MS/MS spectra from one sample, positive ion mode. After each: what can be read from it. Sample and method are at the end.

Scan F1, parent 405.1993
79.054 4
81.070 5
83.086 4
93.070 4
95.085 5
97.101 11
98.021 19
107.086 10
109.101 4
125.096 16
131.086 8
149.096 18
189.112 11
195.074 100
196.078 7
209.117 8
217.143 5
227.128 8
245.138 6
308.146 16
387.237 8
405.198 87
Fragments with one fitting formula: 131.086 C10H11+, 107.086 C8H11+, 97.101 C7H13+, 95.085 C7H11+, 81.070 C6H9+. Retention time: 3.0 min.

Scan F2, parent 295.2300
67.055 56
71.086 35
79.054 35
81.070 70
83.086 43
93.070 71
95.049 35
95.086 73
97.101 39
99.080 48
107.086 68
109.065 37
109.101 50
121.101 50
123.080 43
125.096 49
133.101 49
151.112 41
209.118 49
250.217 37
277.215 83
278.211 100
Fragments with one fitting formula: 95.086 C7H11+, 93.070 C7H9+, 83.086 C6H11+, 81.070 C6H9+, 79.054 C6H7+, 71.086 C5H11+, 67.055 C5H7+. Retention time: 3.0 min.

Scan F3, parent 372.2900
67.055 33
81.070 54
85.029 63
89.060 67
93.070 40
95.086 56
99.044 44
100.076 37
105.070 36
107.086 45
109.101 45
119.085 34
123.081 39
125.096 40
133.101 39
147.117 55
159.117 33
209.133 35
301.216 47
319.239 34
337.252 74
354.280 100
Best ion formula, uncertain: C24H38NO2+. Confidence 0.83. Retention time: 3.0 min.
Peaks: 354.280 = C24H36NO+ loss of H2O | 337.252 = C24H33O+ loss of H2O + NH3 | 301.216 = C20H29O2+ loss of C4H9N | 159.117 = C12H15+ | 147.117 = C11H15+ | 133.101 = C10H13+ | 125.096 = C8H13O+ | 123.081 = C8H11O+ | 119.085 = C9H11+ | 109.101 = C8H13+ | 107.086 = C8H11+ | 105.070 = C8H9+ | 100.076 = C5H10NO+ | 99.044 = C5H7O2+ | 95.086 = C7H11+ | 93.070 = C7H9+ | 85.029 = C4H5O2+ | 81.070 = C6H9+ | 67.055 = C5H7+

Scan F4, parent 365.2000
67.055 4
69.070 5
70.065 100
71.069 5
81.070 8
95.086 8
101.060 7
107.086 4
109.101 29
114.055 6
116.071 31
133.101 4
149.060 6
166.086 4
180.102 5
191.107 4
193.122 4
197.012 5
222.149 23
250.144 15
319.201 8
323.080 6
Fragments with one fitting formula: 116.071 C5H10NO2+, 114.055 C5H8NO2+, 109.101 C8H13+, 95.086 C7H11+, 81.070 C6H9+, 70.065 C4H8N+, 69.070 C5H9+. Possible markers: 70.065 (proline immonium). Retention time: 3.0 min.

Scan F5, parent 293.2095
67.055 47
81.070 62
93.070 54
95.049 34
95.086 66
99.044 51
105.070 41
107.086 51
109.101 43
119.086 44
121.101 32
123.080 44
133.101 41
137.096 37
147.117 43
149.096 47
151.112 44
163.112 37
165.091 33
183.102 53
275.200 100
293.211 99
Composition C18H29O3+; not identified further. This scan alone may not settle the call. Confidence 0.97. Retention time: 3.0 min.
Peaks: 293.211 = C18H29O3+ (precursor) | 275.200 = C18H27O2+ loss of H2O | 183.102 = C10H15O3+ | 165.091 = C10H13O2+ | 163.112 = C11H15O+ | 151.112 = C10H15O+ | 149.096 = C10H13O+ | 147.117 = C11H15+ | 137.096 = C9H13O+ | 133.101 = C10H13+ | 123.080 = C8H11O+ | 121.101 = C9H13+ | 119.086 = C9H11+ | 109.101 = C8H13+ | 107.086 = C8H11+ | 105.070 = C8H9+ | 99.044 = C5H7O2+ | 95.086 = C7H11+ | 95.049 = C6H7O+ | 93.070 = C7H9+ | 81.070 = C6H9+ | 67.055 = C5H7+

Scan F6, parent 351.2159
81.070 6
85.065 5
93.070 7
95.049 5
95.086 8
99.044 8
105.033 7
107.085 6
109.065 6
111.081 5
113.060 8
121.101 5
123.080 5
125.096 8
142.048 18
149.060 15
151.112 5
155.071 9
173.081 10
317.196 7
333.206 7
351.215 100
Likely formula C18H32O5 ([M+Na]+, ion C18H32NaO5+). Confidence 0.73. Retention time: 3.0 min.
Peaks: 351.215 = C18H32NaO5+ (precursor) | 333.206 = C18H30NaO4+ loss of H2O | 173.081 = C8H13O4+ | 155.071 = C8H11O3+ | 151.112 = C10H15O+ | 149.060 = C9H9O2+ | 125.096 = C8H13O+ | 123.080 = C8H11O+ | 121.101 = C9H13+ | 113.060 = C6H9O2+ | 111.081 = C7H11O+ | 109.065 = C7H9O+ | 107.085 = C8H11+ | 105.033 = C7H5O+ | 99.044 = C5H7O2+ | 95.086 = C7H11+ | 95.049 = C6H7O+ | 93.070 = C7H9+ | 85.065 = C5H9O+ | 81.070 = C6H9+

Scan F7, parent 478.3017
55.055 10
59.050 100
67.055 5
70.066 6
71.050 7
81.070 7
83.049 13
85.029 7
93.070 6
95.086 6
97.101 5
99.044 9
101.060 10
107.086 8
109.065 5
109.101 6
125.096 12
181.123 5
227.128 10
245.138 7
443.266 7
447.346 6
Likely formula C23H40O9 ([M+NH4]+, ion C23H44NO9+). Confidence 0.87. Retention time: 3.1 min.
Peaks: 443.266 = C23H39O8+ loss of H2O + NH3 | 245.138 = C12H21O5+ | 227.128 = C12H19O4+ | 181.123 = C11H17O2+ | 125.096 = C8H13O+ | 109.101 = C8H13+ | 109.065 = C7H9O+ | 107.086 = C8H11+ | 101.060 = C5H9O2+ | 99.044 = C5H7O2+ | 97.101 = C7H13+ | 95.086 = C7H11+ | 93.070 = C7H9+ | 85.029 = C4H5O2+ | 83.049 = C5H7O+ | 81.070 = C6H9+ | 71.050 = C4H7O+ | 67.055 = C5H7+ | 59.050 = C3H7O+ | 55.055 = C4H7+

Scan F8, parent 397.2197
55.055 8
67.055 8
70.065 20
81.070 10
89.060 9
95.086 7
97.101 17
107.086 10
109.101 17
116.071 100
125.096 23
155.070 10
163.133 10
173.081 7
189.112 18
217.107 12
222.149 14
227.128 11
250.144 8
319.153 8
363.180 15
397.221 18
Fragments with one fitting formula: 163.133 C8H19O3+, 155.070 C8H11O3+, 116.071 C5H10NO2+, 109.101 C8H13+, 107.086 C8H11+, 97.101 C7H13+, 95.086 C7H11+, 89.060 C4H9O2+, 81.070 C6H9+, 70.065 C4H8N+, 67.055 C5H7+, 55.055 C4H7+. Possible markers: 70.065 (proline immonium). Retention time: 3.1 min.

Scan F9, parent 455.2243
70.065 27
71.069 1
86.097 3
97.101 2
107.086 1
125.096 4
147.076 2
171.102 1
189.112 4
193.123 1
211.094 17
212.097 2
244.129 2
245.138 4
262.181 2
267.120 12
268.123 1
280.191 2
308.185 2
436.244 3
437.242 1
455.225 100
Fragments with one fitting formula: 147.076 C5H11N2O3+, 97.101 C7H13+, 86.097 C5H12N+, 70.065 C4H8N+. Possible markers: 70.065 (proline immonium). Retention time: 3.1 min.

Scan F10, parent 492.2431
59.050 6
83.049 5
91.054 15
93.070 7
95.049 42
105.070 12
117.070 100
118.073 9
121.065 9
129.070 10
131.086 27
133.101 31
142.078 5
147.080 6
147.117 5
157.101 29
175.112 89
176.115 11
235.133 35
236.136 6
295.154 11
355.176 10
Likely formula C22H34O11 ([M+NH4]+, ion C22H38NO11+). Confidence 0.88. Retention time: 3.1 min.
Peaks: 355.176 = C18H27O7+ | 295.154 = C16H23O5+ | 235.133 = C14H19O3+ | 175.112 = C12H15O+ | 157.101 = C12H13+ | 147.117 = C11H15+ | 147.080 = C10H11O+ | 133.101 = C10H13+ | 131.086 = C10H11+ | 129.070 = C10H9+ | 121.065 = C8H9O+ | 117.070 = C9H9+ | 105.070 = C8H9+ | 95.049 = C6H7O+ | 93.070 = C7H9+ | 91.054 = C7H7+ | 83.049 = C5H7O+ | 59.050 = C3H7O+

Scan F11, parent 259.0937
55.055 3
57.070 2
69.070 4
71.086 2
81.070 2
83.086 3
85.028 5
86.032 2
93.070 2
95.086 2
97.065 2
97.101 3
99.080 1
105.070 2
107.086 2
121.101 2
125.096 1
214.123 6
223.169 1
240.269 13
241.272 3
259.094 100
Likely formula C13H16O4 ([M+Na]+, ion C13H16NaO4+). Confidence 0.82. Retention time: 3.1 min.
Peaks: 259.094 = C13H16NaO4+ (precursor) | 125.096 = C8H13O+ | 121.101 = C9H13+ | 107.086 = C8H11+ | 105.070 = C8H9+ | 99.080 = C6H11O+ | 97.101 = C7H13+ | 97.065 = C6H9O+ | 95.086 = C7H11+ | 93.070 = C7H9+ | 85.028 = C4H5O2+ | 83.086 = C6H11+ | 81.070 = C6H9+ | 71.086 = C5H11+ | 69.070 = C5H9+ | 57.070 = C4H9+ | 55.055 = C4H7+

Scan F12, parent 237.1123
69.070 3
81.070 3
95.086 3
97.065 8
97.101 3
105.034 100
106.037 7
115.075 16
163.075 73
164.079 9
Likely formula C13H16O4 ([M+H]+, ion C13H17O4+). Class: Benzene and substituted derivatives. This scan alone may not settle the call. Confidence 0.87. Retention time: 3.1 min.
Peaks: 163.075 = C10H11O2+ loss of C3H6O2 | 115.075 = C6H11O2+ | 105.034 = C7H5O+ | 97.065 = C6H9O+

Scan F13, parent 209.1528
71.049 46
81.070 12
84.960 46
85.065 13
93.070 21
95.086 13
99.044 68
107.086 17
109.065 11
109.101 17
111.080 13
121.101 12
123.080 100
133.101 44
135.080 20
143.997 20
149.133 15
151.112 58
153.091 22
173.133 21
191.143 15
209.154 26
Likely formula C13H20O2 ([M+H]+, ion C13H21O2+). Confidence 0.78. Retention time: 3.1 min.
Ranked candidates for C13H20O2 [M+H]+: CC(=O)C=CC12OC1(C)CCCC2(C)C: 0.11 | 3,5,5-trimethyl-4-(3-oxobutyl)cyclohex-2-en-1-one, CC(=O)CCC1C(C)=CC(=O)CC1(C)C: 0.09 | something else: 0.80
Peaks: 209.154 = C13H21O2+ (precursor) | 191.143 = C13H19O+ loss of H2O | 173.133 = C13H17+ loss of 2 H2O | 153.091 = C9H13O2+ loss of C4H8 | 151.112 = C10H15O+ loss of C3H6O | 149.133 = C11H17+ loss of C2H4O2 | 135.080 = C9H11O+ loss of C4H10O | 133.101 = C10H13+ loss of C3H8O2 | 123.080 = C8H11O+ loss of C5H10O | 121.101 = C9H13+ loss of C4H8O2 | 111.080 = C7H11O+ loss of C6H10O | 109.101 = C8H13+ | 109.065 = C7H9O+ | 107.086 = C8H11+ | 99.044 = C5H7O2+ | 95.086 = C7H11+ | 93.070 = C7H9+ | 85.065 = C5H9O+ | 81.070 = C6H9+ | 71.049 = C4H7O+

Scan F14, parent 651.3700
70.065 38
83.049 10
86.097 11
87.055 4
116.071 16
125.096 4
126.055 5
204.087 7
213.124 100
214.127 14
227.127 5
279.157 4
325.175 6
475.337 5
Fragments with one fitting formula: 116.071 C5H10NO2+, 86.097 C5H12N+, 70.065 C4H8N+. Possible markers: 70.065 (proline immonium). Retention time: 3.1 min.

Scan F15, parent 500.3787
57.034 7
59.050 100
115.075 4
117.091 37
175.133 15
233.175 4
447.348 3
[M+NH4]+ of C24H50O9, probably PPG (8), CC(O)COC(C)COC(C)COC(C)COC(C)COC(C)COC(C)COC(C)CO. Class: Organooxygen compounds. Confidence 0.72. Retention time: 3.1 min.
Ranked candidates for C24H50O9 [M+NH4]+: PPG (8), CC(O)COC(C)COC(C)COC(C)COC(C)COC(C)COC(C)COC(C)CO: 0.72 | CC(O)COC(C)COC(C)COC(C)COCC(C)OCC(C)OCC(C)OCC(C)O: 0.06 | something else: 0.22
Peaks: 233.175 = C12H25O4+ | 175.133 = C9H19O3+ | 117.091 = C6H13O2+ | 59.050 = C3H7O+ | 57.034 = C3H5O+

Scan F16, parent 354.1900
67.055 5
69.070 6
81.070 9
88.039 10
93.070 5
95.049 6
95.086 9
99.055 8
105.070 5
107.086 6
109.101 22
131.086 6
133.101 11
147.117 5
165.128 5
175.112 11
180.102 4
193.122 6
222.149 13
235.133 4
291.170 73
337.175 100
Composition C18H28NO6+; not identified further. This scan alone may not settle the call. Retention time: 3.1 min.

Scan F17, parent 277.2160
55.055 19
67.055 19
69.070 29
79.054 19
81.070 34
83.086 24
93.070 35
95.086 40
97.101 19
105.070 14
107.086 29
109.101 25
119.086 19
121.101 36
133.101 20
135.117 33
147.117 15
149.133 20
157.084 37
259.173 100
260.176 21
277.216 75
Composition C18H29O2+; not identified further. Class: Fatty Acyls. May be an in-source fragment. Confidence 1.00. Retention time: 3.1 min.
Peaks: 277.216 = C18H29O2+ (precursor) | 149.133 = C11H17+ | 147.117 = C11H15+ | 135.117 = C10H15+ | 133.101 = C10H13+ | 121.101 = C9H13+ | 119.086 = C9H11+ | 109.101 = C8H13+ | 107.086 = C8H11+ | 105.070 = C8H9+ | 97.101 = C7H13+ | 95.086 = C7H11+ | 93.070 = C7H9+ | 83.086 = C6H11+ | 81.070 = C6H9+ | 79.054 = C6H7+ | 69.070 = C5H9+ | 67.055 = C5H7+ | 55.055 = C4H7+

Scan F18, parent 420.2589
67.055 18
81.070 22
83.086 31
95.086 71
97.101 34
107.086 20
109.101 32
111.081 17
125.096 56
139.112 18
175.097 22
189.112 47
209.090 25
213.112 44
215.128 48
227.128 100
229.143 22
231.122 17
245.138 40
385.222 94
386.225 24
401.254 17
Best ion formula, uncertain: C20H38NO8+. This scan alone may not settle the call. Confidence 0.71. Retention time: 3.2 min.
Peaks: 385.222 = C20H33O7+ loss of H2O + NH3 | 245.138 = C12H21O5+ | 231.122 = C11H19O5+ | 229.143 = C12H21O4+ | 227.128 = C12H19O4+ | 215.128 = C11H19O4+ | 213.112 = C11H17O4+ | 189.112 = C9H17O4+ | 175.097 = C8H15O4+ | 139.112 = C9H15O+ | 125.096 = C8H13O+ | 111.081 = C7H11O+ | 109.101 = C8H13+ | 107.086 = C8H11+ | 97.101 = C7H13+ | 95.086 = C7H11+ | 83.086 = C6H11+ | 81.070 = C6H9+ | 67.055 = C5H7+

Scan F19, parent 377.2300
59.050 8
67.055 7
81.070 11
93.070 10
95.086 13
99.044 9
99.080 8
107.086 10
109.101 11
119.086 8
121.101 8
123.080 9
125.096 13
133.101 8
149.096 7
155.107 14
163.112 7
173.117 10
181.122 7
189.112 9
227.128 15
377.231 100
Best ion formula, uncertain: C22H33O5+. This scan alone may not settle the call. Confidence 0.78. Retention time: 3.2 min.
Peaks: 377.231 = C22H33O5+ (precursor) | 227.128 = C12H19O4+ | 189.112 = C9H17O4+ | 181.122 = C11H17O2+ | 173.117 = C9H17O3+ | 163.112 = C11H15O+ | 155.107 = C9H15O2+ | 149.096 = C10H13O+ | 133.101 = C10H13+ | 125.096 = C8H13O+ | 123.080 = C8H11O+ | 121.101 = C9H13+ | 119.086 = C9H11+ | 109.101 = C8H13+ | 107.086 = C8H11+ | 99.080 = C6H11O+ | 99.044 = C5H7O2+ | 95.086 = C7H11+ | 93.070 = C7H9+ | 81.070 = C6H9+ | 67.055 = C5H7+ | 59.050 = C3H7O+

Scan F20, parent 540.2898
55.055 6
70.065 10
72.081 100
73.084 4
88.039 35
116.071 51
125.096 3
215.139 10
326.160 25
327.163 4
Fragments with one fitting formula: 116.071 C5H10NO2+, 88.039 C3H6NO2+, 72.081 C4H10N+, 70.065 C4H8N+, 55.055 C4H7+. Retention time: 3.2 min.

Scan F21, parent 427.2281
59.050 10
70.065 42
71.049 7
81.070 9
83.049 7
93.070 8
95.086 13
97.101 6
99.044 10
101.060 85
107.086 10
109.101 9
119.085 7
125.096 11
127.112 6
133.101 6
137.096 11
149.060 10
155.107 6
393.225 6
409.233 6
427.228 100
Candidate ion formulas, none certain: C17H35N2O10+ (96% of fragment height). Fragments with one fitting formula: 155.107 C9H15O2+, 137.096 C9H13O+, 133.101 C10H13+, 119.085 C9H11+, 109.101 C8H13+, 107.086 C8H11+, 97.101 C7H13+, 95.086 C7H11+, 93.070 C7H9+, 81.070 C6H9+, 71.049 C4H7O+, 70.065 C4H8N+, 59.050 C3H7O+. Possible markers: 70.065 (proline immonium). Retention time: 3.2 min.

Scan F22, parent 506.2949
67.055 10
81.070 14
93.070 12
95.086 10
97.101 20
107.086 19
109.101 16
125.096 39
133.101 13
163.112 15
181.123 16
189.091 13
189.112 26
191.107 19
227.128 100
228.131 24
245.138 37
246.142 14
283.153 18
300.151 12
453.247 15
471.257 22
Best ion formula, uncertain: C24H44NO10+. Confidence 0.56. Retention time: 3.2 min.
Peaks: 471.257 = C24H39O9+ loss of H2O + NH3 | 453.247 = C24H37O8+ loss of 2 H2O + NH3 | 283.153 = C15H23O5+ | 245.138 = C12H21O5+ | 227.128 = C12H19O4+ | 191.107 = C12H15O2+ | 189.112 = C9H17O4+ | 189.091 = C12H13O2+ | 181.123 = C11H17O2+ | 163.112 = C11H15O+ | 133.101 = C10H13+ | 125.096 = C8H13O+ | 109.101 = C8H13+ | 107.086 = C8H11+ | 97.101 = C7H13+ | 95.086 = C7H11+ | 93.070 = C7H9+ | 81.070 = C6H9+ | 67.055 = C5H7+

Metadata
Organism or sample type: Homo sapiens
Instrument: Q Exactive
This injection: extract: ethanol-water (9:1); method: C18 reverse phase, positive ESI, Q Exactive; time: day 14; material: feces
Accession: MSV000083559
